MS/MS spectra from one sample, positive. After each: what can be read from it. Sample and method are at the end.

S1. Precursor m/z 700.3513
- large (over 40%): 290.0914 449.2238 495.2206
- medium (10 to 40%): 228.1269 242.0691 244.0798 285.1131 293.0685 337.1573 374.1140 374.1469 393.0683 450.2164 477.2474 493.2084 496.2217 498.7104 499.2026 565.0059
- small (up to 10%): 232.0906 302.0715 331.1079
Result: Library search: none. No confident formula. tR 1.0 min.

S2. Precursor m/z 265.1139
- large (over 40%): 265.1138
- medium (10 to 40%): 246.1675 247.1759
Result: Tentative composition C11H18N2NaO4+. This ion alone may not settle the call. tR 2.3 min.

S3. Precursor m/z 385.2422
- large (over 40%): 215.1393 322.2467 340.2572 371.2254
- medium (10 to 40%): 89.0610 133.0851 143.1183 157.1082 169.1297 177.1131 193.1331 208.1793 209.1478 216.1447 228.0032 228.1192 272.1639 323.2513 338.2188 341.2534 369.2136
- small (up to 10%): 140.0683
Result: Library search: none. No confident formula. Precursor loses CO2 to 341.2534. Fragments with one fitting formula: 89.0610 C4H9O2+. Possible markers: 89.0610 (polyethylene glycol unit). tR 2.4 min.

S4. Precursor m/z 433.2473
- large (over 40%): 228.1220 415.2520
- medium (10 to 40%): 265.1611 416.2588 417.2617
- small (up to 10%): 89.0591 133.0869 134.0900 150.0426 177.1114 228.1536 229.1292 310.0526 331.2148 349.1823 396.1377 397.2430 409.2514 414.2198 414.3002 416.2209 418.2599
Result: Tentative composition C18H38N2NaO8+. This ion alone may not settle the call. Much of the strong signal is not assigned to this ion. tR 2.6 min.

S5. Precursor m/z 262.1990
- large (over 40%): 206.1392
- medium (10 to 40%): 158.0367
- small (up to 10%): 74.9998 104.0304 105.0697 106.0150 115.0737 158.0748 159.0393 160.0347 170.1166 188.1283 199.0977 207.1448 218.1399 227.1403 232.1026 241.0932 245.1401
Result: Likely formula C13H27NO4 ([M+H]+, ion C13H28NO4+). Estimated probability 0.75. tR 3.0 min.
Annotated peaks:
- m/z 206.1392 C9H20NO4+ loss of C4H8
- m/z 188.1283 C9H18NO3+ loss of C4H10O
- m/z 106.0150 C2H4NO4+

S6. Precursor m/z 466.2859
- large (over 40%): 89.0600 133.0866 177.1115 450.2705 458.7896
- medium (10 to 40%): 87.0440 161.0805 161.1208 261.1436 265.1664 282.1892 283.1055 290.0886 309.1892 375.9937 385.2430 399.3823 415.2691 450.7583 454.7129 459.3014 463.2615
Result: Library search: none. No confident formula. Fragments with one fitting formula: 89.0600 C4H9O2+, 87.0440 C4H7O2+. Possible markers: 89.0600 (polyethylene glycol unit). tR 3.3 min.

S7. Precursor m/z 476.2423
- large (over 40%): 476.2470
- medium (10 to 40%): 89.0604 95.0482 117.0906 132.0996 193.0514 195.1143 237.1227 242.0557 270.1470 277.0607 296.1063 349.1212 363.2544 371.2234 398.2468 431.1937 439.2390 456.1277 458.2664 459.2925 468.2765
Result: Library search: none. No confident formula. Fragments with one fitting formula: 89.0604 C4H9O2+. Possible markers: 89.0604 (polyethylene glycol unit). tR 3.3 min.

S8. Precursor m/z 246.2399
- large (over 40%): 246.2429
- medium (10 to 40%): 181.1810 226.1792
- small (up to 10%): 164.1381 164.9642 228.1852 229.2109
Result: Tentative composition C14H32NO2+. A better scan would help confirm this. tR 4.0 min.

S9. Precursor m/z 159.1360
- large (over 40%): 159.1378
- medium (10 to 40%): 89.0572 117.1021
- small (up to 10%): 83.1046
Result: Composition C9H19O2+; not identified further. A better scan would help confirm this. tR 5.1 min.

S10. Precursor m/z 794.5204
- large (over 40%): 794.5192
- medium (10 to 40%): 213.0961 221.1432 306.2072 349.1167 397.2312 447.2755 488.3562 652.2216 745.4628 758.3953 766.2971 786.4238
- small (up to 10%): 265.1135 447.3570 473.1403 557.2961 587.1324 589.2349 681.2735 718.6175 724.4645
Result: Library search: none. No confident formula. tR 5.4 min.

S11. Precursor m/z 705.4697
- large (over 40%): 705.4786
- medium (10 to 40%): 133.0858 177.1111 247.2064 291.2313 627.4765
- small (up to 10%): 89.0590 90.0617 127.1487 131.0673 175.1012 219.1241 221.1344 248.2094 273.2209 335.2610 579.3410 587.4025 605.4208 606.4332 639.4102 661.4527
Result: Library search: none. No confident formula. Fragments with one fitting formula: 127.1487 C9H19+, 89.0590 C4H9O2+. Possible markers: 89.0590 (polyethylene glycol unit). tR 6.4 min.

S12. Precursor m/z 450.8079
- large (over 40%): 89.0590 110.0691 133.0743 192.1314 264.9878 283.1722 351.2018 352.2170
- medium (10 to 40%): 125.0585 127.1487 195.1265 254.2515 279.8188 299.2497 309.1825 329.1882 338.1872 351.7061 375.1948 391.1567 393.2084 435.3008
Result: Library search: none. No confident formula. Fragments with one fitting formula: 127.1487 C9H19+, 89.0590 C4H9O2+. Possible markers: 89.0590 (polyethylene glycol unit). tR 6.8 min.

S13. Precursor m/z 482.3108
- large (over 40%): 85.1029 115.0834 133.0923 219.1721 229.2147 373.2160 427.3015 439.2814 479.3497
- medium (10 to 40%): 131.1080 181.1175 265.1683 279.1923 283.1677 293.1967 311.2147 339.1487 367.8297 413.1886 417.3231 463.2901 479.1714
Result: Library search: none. No confident formula. Fragments with one fitting formula: 131.1080 C7H15O2+, 85.1029 C6H13+. tR 7.2 min.

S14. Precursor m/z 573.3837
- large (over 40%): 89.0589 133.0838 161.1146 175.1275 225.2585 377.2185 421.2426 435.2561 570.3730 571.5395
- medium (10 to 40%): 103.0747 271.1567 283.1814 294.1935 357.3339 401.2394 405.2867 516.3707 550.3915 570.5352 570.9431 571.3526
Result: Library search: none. No confident formula. Fragments with one fitting formula: 89.0589 C4H9O2+. Possible markers: 89.0589 (polyethylene glycol unit). tR 7.7 min.

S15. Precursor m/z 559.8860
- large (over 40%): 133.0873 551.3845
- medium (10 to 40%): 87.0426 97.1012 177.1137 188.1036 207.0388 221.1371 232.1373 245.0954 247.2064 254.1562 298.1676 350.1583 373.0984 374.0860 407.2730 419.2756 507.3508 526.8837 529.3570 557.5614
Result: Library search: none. No confident formula. Fragments with one fitting formula: 97.1012 C7H13+, 87.0426 C4H7O2+. tR 7.7 min.

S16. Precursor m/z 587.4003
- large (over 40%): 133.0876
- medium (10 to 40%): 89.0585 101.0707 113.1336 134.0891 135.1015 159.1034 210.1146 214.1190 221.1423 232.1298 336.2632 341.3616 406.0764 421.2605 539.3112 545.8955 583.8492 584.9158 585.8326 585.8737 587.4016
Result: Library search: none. No confident formula. Fragments with one fitting formula: 113.1336 C8H17+, 101.0707 C4H9N2O+, 89.0585 C4H9O2+. Possible markers: 89.0585 (polyethylene glycol unit). tR 8.3 min.

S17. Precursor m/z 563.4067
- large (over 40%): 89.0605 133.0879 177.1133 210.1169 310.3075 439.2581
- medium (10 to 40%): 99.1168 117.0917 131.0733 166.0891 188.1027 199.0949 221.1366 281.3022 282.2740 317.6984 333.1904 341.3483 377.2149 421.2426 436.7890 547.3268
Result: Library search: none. No confident formula. Fragments with one fitting formula: 99.1168 C7H15+, 89.0605 C4H9O2+. Possible markers: 89.0605 (polyethylene glycol unit). tR 8.3 min.

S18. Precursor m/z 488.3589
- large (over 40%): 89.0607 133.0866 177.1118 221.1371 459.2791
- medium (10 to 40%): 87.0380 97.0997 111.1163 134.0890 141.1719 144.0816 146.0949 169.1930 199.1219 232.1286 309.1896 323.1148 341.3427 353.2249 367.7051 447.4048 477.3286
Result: Tentative composition C26H50NO7+. The call may need more than this one scan. Estimated probability 0.53. tR 8.3 min.
Annotated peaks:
- m/z 341.3427 C22H45O2+
- m/z 309.1896 C14H29O7+
- m/z 169.1930 C12H25+
- m/z 111.1163 C8H15+
- m/z 97.0997 C7H13+

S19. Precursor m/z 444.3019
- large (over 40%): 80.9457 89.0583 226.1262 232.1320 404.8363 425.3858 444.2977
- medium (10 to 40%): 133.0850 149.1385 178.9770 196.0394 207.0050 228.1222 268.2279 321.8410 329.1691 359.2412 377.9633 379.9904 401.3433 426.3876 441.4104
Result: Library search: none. No confident formula. Fragments with one fitting formula: 149.1385 C5H17N4O+, 89.0583 C4H9O2+. Possible markers: 89.0583 (polyethylene glycol unit). tR 8.4 min.

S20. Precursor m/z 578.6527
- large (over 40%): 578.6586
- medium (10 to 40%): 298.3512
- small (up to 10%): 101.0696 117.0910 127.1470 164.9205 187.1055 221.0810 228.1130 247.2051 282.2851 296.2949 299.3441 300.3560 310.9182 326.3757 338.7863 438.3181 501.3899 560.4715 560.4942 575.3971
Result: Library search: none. No confident formula. Fragments with one fitting formula: 127.1470 C9H19+, 101.0696 C4H9N2O+. tR 8.6 min.

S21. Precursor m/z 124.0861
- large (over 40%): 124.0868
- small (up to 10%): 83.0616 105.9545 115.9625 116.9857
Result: Tentative composition C6H10N3+. A better scan would help confirm this. tR 9.3 min.

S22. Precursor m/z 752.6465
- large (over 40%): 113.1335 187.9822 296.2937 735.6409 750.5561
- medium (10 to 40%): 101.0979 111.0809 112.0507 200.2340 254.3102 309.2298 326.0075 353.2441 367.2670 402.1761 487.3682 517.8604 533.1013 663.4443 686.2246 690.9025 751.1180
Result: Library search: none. No confident formula. Fragments with one fitting formula: 113.1335 C8H17+, 101.0979 C6H13O+. tR 9.7 min.

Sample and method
Instrument: maXis
Preparation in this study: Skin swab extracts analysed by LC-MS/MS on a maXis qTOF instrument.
Run type: pooled QC
Dataset: skin swabs
Tags: skin swabs, lesions
